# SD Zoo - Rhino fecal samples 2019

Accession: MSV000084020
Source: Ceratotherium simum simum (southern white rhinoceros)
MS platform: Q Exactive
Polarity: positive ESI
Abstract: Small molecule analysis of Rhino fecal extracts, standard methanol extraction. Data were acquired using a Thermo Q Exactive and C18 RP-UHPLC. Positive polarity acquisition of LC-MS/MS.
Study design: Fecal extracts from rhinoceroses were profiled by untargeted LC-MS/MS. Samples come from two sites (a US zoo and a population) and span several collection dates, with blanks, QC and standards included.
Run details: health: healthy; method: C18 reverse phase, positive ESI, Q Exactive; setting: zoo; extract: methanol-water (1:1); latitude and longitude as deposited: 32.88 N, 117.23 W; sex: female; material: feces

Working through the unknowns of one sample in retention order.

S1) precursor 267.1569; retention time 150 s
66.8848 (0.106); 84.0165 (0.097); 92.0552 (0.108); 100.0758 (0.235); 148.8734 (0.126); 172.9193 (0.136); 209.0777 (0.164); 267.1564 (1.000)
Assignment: Ion formula probably C13H24NaO4+. This scan alone may not settle the call.

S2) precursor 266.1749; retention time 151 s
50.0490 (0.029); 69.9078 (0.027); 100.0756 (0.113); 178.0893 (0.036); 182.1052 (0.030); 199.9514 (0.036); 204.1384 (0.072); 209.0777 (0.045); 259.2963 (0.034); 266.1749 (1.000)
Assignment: The ion is C15H24NO3+. This scan alone may not settle the call.

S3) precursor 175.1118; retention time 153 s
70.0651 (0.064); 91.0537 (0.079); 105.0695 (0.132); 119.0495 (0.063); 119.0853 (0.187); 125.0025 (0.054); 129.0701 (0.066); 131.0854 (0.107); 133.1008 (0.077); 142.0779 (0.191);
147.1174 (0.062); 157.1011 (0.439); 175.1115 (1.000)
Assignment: Neutral losses: H2O to 157.1011, C2H2O to 133.1008, C2H6O to 129.0701, C4H8 to 119.0495. Fragments with one fitting formula: 157.1011 C12H13+, 133.1008 C10H13+, 131.0854 C10H11+, 129.0701 C10H9+, 119.0853 C9H11+, 105.0695 C8H9+. No confident formula. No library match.
